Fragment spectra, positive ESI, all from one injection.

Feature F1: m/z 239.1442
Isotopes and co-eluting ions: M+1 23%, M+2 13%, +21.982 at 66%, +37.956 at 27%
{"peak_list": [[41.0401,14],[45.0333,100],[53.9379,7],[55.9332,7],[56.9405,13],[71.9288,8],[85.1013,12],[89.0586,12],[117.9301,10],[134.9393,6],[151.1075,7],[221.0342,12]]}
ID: Tentative formulas, best first: C17H19O+ (score 0.20, explains 35%); C14H23OS+ (score 0.15, explains 35%). Small ions: 85.1013 C6H13+, 45.0333 C2H5O+, 41.0401 C3H5+. RT 26.9 min. CE 20.

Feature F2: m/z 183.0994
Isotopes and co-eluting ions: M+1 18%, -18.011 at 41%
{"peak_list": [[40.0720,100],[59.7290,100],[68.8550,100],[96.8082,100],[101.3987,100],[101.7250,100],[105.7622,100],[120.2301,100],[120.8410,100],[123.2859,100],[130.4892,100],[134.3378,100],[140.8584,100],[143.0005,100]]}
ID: Ion formula probably C6H11N6O+. A better scan would help confirm this. Much of the strong signal is not assigned to this ion. RT 26.9 min. CE 20.

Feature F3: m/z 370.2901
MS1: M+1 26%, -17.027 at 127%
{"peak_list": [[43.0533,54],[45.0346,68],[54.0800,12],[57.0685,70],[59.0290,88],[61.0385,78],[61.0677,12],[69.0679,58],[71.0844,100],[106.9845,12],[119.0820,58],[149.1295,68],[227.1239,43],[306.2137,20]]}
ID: Ion formula probably C21H40NO4+. A better scan would help confirm this. Much of the strong signal is not assigned to this ion. RT 27.0 min. CE 20.

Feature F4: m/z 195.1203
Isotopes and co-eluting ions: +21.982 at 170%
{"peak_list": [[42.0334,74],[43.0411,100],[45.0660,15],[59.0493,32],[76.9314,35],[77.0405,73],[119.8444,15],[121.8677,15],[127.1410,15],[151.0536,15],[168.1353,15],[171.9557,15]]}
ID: Small ions: 42.0334 C2H4N+. RT 27.0 min. CE 20.

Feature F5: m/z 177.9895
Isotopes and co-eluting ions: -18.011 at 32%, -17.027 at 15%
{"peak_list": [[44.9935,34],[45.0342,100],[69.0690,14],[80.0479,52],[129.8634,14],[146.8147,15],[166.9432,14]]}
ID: Small ions: 45.0342 C2H5O+. RT 27.0 min. CE 20.

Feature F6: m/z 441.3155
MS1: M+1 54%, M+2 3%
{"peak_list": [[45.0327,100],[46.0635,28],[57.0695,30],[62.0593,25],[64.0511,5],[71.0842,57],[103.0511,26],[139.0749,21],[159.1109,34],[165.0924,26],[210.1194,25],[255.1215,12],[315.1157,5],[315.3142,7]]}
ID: Small ions: 71.0842 C5H11+, 62.0593 C2H8NO+, 57.0695 C4H9+, 46.0635 C2H8N+, 45.0327 C2H5O+. RT 27.0 min. CE 20.

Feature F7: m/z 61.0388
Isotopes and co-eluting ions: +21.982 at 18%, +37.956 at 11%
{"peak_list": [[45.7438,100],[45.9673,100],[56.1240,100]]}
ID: Composition CH5N2O+; not identified further. A better scan would help confirm this. Much of the strong signal is not assigned to this ion. RT 27.0 min. CE 20.

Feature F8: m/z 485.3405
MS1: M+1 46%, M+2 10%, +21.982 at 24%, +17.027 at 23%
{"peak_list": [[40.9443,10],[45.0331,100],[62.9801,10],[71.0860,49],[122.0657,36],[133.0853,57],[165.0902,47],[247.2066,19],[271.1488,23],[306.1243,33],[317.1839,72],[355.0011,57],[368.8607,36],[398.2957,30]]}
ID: Small ions: 71.0860 C5H11+, 45.0331 C2H5O+. RT 27.1 min. CE 20.

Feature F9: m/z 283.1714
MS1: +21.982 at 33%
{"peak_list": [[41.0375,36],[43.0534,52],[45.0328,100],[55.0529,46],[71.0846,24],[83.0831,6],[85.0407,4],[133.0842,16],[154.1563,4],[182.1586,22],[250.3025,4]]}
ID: Tentative formulas, best first: C12H27O7+ (score 0.31, explains 74%). Small ions: 71.0846 C5H11+, 55.0529 C4H7+, 45.0328 C2H5O+, 43.0534 C3H7+, 41.0375 C3H5+. RT 27.1 min. CE 20.

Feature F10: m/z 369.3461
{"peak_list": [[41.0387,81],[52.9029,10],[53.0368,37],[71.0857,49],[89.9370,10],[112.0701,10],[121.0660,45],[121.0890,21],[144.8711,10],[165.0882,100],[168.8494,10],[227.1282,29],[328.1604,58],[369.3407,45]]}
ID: Small ions: 71.0857 C5H11+, 41.0387 C3H5+. The spectrum may be mixed. RT 27.2 min. CE 20.

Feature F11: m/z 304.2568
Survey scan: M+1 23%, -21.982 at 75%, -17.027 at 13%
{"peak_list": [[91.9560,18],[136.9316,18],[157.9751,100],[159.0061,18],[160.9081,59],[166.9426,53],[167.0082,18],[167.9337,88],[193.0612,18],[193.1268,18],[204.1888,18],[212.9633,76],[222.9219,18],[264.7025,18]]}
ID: Ion formula probably C18H35NNaO+. Another ion of the same compound would help confirm this. Much of the strong signal is not assigned to this ion. RT 27.2 min. CE 20.

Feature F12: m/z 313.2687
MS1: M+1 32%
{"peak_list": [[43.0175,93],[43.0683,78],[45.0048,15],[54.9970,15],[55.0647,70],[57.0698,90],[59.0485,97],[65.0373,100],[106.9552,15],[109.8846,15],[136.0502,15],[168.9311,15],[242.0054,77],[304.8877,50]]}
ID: Tentative formulas, best first: C19H37O3+ (score 0.13, explains 37%). Small ions: 59.0485 C3H7O+, 57.0698 C4H9+, 43.0175 C2H3O+. RT 27.2 min. CE 20.

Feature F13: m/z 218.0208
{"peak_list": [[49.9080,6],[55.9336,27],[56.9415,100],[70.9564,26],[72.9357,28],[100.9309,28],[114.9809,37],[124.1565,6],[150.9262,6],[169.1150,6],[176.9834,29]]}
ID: Likely inorganic or metal-containing ion. RT 27.2 min. CE 20.

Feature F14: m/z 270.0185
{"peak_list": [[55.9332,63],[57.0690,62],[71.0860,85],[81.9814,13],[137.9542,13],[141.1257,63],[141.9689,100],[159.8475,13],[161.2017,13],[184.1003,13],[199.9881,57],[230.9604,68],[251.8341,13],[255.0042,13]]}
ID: Small ions: 57.0690 C4H9+. RT 27.2 min. CE 20.

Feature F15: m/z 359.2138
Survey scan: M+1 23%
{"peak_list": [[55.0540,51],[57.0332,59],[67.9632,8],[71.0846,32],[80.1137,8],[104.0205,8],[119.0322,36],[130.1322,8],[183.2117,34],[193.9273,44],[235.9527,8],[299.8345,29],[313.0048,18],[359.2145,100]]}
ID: Small ions: 130.1322 C6H16N3+, 71.0846 C5H11+, 57.0332 C3H5O+, 55.0540 C4H7+. RT 27.3 min. CE 20.

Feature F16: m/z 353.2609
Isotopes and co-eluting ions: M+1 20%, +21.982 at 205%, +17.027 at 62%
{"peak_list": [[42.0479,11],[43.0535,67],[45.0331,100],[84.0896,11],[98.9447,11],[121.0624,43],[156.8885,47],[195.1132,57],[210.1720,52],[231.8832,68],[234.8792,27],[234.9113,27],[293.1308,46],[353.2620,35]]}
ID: Small ions: 45.0331 C2H5O+, 43.0535 C3H7+. RT 27.3 min. CE 20.

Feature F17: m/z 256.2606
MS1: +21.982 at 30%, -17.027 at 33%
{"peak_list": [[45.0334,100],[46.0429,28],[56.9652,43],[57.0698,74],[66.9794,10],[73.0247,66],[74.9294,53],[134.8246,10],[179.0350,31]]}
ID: Small ions: 57.0698 C4H9+, 45.0334 C2H5O+. RT 27.3 min. CE 20.

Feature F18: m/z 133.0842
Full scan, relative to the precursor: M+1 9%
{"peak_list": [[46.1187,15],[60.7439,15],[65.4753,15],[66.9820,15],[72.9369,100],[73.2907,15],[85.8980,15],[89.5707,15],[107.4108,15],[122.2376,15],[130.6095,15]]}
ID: Ion formula probably C6H13O3+. Much of the strong signal is not assigned to this ion. RT 27.3 min. CE 20.

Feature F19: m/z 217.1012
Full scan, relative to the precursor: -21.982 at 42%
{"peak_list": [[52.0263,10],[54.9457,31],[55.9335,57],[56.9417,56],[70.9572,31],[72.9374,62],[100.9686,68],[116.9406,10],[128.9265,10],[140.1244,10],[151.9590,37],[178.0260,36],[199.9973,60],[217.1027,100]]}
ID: Likely inorganic or metal-containing ion. A better scan would help confirm this. RT 27.3 min. CE 20.

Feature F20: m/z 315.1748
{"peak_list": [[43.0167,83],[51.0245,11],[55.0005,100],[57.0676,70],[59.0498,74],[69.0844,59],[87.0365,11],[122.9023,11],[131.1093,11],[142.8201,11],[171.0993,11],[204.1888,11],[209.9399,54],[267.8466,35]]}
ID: Small ions: 59.0498 C3H7O+, 51.0245 C4H3+, 43.0167 C2H3O+. RT 27.4 min. CE 20.

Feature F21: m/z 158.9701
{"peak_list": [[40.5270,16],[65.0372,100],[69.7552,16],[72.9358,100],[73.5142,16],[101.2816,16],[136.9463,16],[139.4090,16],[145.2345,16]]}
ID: Likely inorganic or metal-containing ion. A better scan would help confirm this. RT 27.4 min. CE 20.

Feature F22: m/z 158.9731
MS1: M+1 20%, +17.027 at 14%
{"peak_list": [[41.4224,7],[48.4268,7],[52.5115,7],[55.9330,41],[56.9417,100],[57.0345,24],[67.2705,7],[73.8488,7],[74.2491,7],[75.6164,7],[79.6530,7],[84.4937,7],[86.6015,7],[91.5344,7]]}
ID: Likely inorganic or metal-containing ion. RT 27.4 min. CE 20.

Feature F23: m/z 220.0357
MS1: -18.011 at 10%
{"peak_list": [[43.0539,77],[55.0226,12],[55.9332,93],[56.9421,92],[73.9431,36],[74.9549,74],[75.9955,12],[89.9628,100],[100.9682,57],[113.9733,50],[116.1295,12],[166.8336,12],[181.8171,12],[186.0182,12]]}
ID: Likely inorganic or metal-containing ion. RT 27.4 min. CE 20.

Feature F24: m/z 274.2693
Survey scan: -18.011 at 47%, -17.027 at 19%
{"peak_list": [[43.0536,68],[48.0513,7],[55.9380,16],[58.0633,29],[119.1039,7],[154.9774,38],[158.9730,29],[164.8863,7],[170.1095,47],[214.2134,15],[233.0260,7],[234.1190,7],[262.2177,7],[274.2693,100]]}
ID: Small ions: 58.0633 C3H8N+, 43.0536 C3H7+. RT 27.4 min. CE 20.

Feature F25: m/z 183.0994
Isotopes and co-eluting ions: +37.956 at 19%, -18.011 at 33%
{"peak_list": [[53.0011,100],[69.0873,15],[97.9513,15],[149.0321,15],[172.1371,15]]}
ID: Tentative formulas, best first: C10H15O3+ (score 0.20, explains 39%). RT 27.4 min. CE 20.

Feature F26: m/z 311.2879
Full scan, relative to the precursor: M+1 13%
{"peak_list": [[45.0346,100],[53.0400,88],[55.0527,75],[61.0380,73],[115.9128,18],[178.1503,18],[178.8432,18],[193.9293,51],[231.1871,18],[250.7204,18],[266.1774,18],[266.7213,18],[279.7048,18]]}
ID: Small ions: 55.0527 C4H7+, 53.0400 C4H5+, 45.0346 C2H5O+. RT 27.4 min. CE 20.

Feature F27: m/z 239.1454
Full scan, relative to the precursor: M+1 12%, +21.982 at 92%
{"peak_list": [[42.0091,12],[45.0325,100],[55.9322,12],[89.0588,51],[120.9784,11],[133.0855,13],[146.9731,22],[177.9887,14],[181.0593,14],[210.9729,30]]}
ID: Likely pentaethylene glycol, OCCOCCOCCOCCOCCO (C10H22O6, [M+H]+). A better scan would help confirm this. RT 27.5 min. CE 20.
Chance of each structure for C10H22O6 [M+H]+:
  pentaethylene glycol, OCCOCCOCCOCCOCCO, p=76%
  other, p=24%
Annotated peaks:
  133.0855 C6H13O3+
  89.0588 C4H9O2+
  45.0325 C2H5O+

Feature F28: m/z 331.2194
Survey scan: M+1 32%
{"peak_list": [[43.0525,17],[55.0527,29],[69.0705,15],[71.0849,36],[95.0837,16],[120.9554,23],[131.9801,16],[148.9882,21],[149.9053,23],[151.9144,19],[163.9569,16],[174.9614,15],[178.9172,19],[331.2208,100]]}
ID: Small ions: 71.0849 C5H11+, 69.0705 C5H9+, 55.0527 C4H7+, 43.0525 C3H7+. RT 27.5 min. CE 20.

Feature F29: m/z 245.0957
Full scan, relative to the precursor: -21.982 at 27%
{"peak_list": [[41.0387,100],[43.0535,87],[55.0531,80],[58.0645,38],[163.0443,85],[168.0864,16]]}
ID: Tentative formulas, best first: C10H17N2O3S+ (score 0.08, explains 92%). Small ions: 58.0645 C3H8N+, 55.0531 C4H7+, 43.0535 C3H7+, 41.0387 C3H5+. RT 27.5 min. CE 20.

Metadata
Sample origin: Homo sapiens
Mass spectrometer: Bruker TIMS tof MS
Study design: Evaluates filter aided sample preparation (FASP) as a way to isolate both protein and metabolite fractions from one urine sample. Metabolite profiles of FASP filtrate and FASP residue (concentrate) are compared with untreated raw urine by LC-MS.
Run details: material: urine; extract: FASP filtrate; factor: Metabolite peak Area; sample source: Urine; chromatography: Reversed phase; Bruker Intensity Solo 1.8 C18-2 (2.1 × 100 mm 1.8 μm 90 Å)
Dataset: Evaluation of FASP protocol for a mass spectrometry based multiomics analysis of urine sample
